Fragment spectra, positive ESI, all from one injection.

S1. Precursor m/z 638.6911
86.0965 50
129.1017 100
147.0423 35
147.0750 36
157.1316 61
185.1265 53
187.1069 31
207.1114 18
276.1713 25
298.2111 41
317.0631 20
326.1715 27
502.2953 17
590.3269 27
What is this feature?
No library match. No confident formula. Low-mass fragments fit 147.0750 C5H11N2O3+, 86.0965 C5H12N+. Possible markers: 86.0965 (leucine or isoleucine immonium). Observed at 3.7 min.

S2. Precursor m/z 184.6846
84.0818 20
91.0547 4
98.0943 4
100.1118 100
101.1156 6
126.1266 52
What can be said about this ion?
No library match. No confident formula. Observed at 3.7 min.

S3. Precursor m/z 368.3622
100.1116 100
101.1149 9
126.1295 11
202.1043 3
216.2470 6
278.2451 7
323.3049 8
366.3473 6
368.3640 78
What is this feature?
C22H46N3O+; most likely C22H45N3O as [M+H]+. No structure assigned. Observed at 3.7 min.
Peak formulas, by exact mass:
100.1116: C6H14N+
323.3049: C20H39N2O+ (loss of C2H7N)
368.3640: C22H46N3O+ (precursor)
Possible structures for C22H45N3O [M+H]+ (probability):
C=CCCCCCCCC(=O)N(CCCCN(C)C)CCCCN(C)C (in silico) 0.20
not listed 0.80

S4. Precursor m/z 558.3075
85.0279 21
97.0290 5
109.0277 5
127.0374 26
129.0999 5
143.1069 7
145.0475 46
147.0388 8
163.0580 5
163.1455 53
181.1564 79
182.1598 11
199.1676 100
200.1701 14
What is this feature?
Ion formula probably C24H48NO13+. A better scan would help confirm this. Much of the strong signal is not assigned to this ion. Observed at 3.8 min.

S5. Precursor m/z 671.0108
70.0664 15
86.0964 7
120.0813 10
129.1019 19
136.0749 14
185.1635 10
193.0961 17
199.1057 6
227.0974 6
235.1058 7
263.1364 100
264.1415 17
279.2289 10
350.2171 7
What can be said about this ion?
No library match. No confident formula. Low-mass fragments fit 120.0813 C8H10N+, 86.0964 C5H12N+. Observed at 4.0 min.

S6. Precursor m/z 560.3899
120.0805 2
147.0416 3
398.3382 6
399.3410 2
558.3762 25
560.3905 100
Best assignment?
Ion formula probably C33H54NO6+. A better scan would help confirm this. Observed at 4.0 min.

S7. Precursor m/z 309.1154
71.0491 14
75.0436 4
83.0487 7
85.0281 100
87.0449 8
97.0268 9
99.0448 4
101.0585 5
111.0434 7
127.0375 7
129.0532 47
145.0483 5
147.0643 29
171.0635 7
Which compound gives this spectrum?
Ion formula probably C12H21O9+. A better scan would help confirm this. Observed at 4.0 min.
Peak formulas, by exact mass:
71.0491: C4H7O+
75.0436: C3H7O2+
83.0487: C5H7O+
85.0281: C4H5O2+
87.0449: C4H7O2+
99.0448: C5H7O2+
101.0585: C5H9O2+
111.0434: C6H7O2+ (loss of C6H14O7)
127.0375: C6H7O3+ (loss of C6H14O6)
129.0532: C6H9O3+ (loss of C6H12O6)
145.0483: C6H9O4+ (loss of C6H12O5)
147.0643: C6H11O4+ (loss of C6H10O5)
171.0635: C8H11O4+ (loss of C4H10O5)
Possible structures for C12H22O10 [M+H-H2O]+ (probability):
Neohesperidose, CC1OC(OC2C(O)OC(CO)C(O)C2O)C(O)C(O)C1O 0.23
Robinose, CC1OC(OCC2OC(O)C(O)C(O)C2O)C(O)C(O)C1O 0.08
beta-Fucp-(1->3)-Glcp, CC1OC(OC2C(O)C(O)OC(CO)C2O)C(O)C(O)C1O 0.04
not listed 0.65

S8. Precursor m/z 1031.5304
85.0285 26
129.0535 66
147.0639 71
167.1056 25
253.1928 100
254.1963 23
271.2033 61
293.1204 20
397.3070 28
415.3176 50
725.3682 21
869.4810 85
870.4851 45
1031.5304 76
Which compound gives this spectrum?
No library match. No confident formula. Mass differences fit C6H10O5 to 869.4810. Low-mass fragments fit 85.0285 C4H5O2+. Observed at 4.1 min.

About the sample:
Organism: Solanum tuberosum
Mass spectrometer: maXis
Preparation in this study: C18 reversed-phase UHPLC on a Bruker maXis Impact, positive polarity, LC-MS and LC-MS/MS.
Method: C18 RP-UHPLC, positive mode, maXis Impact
Title: Food potato 2018
Repository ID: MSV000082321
